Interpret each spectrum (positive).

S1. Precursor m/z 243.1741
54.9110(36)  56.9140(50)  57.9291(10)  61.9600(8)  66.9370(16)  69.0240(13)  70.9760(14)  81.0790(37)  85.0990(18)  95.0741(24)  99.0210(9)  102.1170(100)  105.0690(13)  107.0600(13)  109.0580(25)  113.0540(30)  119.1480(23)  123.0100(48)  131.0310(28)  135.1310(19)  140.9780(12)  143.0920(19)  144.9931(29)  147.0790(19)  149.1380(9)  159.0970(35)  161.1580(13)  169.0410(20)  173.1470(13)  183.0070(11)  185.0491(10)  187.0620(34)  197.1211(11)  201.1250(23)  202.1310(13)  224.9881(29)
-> No confident formula. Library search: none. It comes off at 14.9 min.

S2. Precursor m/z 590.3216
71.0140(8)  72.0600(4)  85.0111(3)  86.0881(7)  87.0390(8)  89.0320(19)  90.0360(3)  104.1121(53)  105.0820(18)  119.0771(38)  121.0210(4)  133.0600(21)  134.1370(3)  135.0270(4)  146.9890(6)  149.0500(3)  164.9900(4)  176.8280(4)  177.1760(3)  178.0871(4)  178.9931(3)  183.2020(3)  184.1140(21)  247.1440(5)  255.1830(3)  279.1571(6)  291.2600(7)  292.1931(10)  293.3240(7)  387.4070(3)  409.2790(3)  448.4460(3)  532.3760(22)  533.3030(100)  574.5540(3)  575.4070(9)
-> Best ion formula, uncertain: C30H50NNaO7P+. This scan alone may not settle the call. Much of the strong signal is not assigned to this ion. It comes off at 14.9 min.

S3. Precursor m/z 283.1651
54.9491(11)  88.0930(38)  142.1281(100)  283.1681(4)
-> Best ion formula, uncertain: C14H23N2O4+. This scan alone may not settle the call. Much of the strong signal is not assigned to this ion. It comes off at 14.8 min.

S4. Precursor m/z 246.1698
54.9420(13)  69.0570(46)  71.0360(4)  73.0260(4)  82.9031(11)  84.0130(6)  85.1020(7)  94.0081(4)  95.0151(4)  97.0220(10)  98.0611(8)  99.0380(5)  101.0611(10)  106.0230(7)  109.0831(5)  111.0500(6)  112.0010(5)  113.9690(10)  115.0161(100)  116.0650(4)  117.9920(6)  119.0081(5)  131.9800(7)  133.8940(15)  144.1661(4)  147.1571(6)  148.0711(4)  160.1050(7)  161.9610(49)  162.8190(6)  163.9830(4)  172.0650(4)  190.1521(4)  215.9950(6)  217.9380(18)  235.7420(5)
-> Best ion formula, uncertain: C12H24NO4+. Much of the strong signal is not assigned to this ion. It comes off at 14.8 min.

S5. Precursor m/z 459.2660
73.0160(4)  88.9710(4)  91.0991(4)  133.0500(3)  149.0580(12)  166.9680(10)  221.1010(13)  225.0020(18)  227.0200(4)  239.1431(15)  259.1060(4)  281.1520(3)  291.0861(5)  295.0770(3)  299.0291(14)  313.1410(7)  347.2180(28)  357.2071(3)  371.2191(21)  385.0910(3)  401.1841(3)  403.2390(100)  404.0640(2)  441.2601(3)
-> Reads as siloxane background ion. This scan alone may not settle the call. It comes off at 14.8 min.

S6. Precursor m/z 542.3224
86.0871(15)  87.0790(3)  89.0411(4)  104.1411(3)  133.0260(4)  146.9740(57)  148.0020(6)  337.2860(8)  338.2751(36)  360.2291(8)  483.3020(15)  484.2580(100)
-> Ion formula C26H50NNaO7P+; adduct and structure open. This scan alone may not settle the call. It comes off at 14.8 min.

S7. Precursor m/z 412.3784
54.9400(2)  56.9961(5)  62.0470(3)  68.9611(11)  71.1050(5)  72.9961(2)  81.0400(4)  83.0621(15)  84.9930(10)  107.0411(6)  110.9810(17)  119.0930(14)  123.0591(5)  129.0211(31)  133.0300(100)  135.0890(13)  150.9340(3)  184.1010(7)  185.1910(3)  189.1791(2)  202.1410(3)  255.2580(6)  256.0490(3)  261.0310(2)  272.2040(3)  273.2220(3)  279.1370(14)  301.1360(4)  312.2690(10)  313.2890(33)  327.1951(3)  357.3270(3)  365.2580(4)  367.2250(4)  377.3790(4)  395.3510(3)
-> Ion formula C25H50NO3+; adduct and structure open. This scan alone may not settle the call. Much of the strong signal is not assigned to this ion. It comes off at 14.9 min.

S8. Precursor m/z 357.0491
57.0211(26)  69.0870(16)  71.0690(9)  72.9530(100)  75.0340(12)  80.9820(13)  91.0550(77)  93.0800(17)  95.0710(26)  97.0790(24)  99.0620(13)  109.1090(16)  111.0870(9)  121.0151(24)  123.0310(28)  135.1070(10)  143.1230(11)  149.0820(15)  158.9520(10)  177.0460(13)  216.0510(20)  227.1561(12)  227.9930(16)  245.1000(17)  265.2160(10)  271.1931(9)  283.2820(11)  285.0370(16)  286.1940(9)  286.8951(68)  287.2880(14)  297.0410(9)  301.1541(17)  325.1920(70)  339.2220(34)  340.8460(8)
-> Reads as siloxane background ion. This scan alone may not settle the call. It comes off at 14.8 min.

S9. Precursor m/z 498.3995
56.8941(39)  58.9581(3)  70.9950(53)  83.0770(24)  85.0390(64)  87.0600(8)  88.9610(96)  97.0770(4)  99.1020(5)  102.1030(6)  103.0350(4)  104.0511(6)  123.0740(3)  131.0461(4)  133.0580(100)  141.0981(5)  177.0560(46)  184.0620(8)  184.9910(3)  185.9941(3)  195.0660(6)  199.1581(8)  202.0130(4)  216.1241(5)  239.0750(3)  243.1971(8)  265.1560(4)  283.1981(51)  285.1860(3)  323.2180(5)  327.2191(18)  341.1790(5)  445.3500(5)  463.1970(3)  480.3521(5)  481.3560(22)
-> Ion formula C25H56NO8+; adduct and structure open. This scan alone may not settle the call. Much of the strong signal is not assigned to this ion. It comes off at 14.8 min.

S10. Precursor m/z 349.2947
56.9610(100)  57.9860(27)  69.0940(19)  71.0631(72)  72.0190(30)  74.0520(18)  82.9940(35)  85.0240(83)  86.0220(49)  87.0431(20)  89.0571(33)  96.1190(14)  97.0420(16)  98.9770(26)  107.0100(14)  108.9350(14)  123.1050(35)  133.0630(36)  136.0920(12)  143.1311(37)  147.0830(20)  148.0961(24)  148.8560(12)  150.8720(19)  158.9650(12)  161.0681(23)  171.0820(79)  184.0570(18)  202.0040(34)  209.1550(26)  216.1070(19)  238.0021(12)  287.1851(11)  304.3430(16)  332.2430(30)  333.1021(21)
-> Ion formula C19H41O5+; adduct and structure open. This scan alone may not settle the call. Much of the strong signal is not assigned to this ion. It comes off at 14.8 min.

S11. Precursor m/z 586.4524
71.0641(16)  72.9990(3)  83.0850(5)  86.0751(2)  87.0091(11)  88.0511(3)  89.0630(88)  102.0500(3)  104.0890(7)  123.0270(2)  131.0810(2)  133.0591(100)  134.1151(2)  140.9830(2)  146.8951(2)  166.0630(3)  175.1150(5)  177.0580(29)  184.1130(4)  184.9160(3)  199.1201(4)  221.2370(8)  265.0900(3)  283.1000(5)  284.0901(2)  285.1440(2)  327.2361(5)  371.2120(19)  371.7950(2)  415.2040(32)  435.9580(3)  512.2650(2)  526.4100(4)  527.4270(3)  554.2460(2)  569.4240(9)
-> Ion formula C29H64NO10+; adduct and structure open. This scan alone may not settle the call. It comes off at 14.9 min.

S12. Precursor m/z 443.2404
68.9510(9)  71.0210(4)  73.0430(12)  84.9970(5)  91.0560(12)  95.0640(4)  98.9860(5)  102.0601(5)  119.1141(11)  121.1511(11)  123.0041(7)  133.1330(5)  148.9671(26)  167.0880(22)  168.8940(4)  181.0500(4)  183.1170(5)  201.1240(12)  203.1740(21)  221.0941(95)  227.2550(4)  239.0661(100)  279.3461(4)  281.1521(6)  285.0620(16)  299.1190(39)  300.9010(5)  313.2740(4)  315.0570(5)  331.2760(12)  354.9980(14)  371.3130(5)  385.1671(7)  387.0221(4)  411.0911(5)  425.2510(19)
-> Best ion formula, uncertain: C24H36NaO6+. It comes off at 14.8 min.

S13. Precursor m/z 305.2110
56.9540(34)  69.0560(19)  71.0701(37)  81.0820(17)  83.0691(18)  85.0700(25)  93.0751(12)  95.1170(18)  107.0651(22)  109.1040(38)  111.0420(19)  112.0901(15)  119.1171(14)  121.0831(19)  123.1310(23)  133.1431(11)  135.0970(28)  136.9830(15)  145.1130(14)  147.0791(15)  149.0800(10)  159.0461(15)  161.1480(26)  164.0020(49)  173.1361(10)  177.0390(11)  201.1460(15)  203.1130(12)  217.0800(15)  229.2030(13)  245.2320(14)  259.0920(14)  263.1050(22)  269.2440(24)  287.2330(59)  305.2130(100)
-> No confident formula. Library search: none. It comes off at 14.8 min.

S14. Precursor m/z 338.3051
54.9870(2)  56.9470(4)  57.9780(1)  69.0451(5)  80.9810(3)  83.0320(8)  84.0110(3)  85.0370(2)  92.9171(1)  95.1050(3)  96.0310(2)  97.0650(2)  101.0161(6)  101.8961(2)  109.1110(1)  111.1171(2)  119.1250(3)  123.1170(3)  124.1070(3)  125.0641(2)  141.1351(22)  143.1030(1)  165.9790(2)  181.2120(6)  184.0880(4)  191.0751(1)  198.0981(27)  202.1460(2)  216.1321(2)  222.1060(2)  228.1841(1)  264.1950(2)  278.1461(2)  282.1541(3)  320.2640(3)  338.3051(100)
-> Ion formula C21H40NO2+; adduct and structure open. This scan alone may not settle the call. It comes off at 14.9 min.

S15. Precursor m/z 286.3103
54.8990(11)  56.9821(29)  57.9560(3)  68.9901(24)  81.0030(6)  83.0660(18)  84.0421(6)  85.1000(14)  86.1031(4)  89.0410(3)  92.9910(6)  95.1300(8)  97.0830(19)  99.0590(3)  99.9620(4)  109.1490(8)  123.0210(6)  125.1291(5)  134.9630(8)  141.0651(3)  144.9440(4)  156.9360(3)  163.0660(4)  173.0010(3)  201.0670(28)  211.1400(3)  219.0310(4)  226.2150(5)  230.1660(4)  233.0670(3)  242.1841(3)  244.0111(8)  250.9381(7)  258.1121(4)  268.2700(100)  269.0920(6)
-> Best ion formula, uncertain: C18H40NO+. Much of the strong signal is not assigned to this ion. It comes off at 14.8 min.

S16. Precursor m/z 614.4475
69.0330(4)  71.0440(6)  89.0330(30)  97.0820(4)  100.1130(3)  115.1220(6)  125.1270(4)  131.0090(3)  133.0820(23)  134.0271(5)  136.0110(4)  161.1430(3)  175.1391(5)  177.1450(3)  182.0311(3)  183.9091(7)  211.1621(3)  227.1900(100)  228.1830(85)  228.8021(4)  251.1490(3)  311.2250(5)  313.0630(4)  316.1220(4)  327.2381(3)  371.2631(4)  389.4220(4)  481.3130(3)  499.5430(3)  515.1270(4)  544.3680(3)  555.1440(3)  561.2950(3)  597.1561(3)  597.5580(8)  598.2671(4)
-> Ion formula C30H64NO11+; adduct and structure open. This scan alone may not settle the call. Much of the strong signal is not assigned to this ion. It comes off at 14.9 min.

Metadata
Organism or sample type: Homo sapiens
MS platform: Orbitrap Eclipse
Study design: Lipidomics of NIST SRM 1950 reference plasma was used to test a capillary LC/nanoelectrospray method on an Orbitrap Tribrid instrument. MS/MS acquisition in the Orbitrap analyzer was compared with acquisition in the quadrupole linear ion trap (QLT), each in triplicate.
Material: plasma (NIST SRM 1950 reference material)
Method: MS/MS in quadrupole linear ion trap
Title: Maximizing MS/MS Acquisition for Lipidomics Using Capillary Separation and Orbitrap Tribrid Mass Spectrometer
Keywords: lipidomics, nanoLC, tribrid instrument
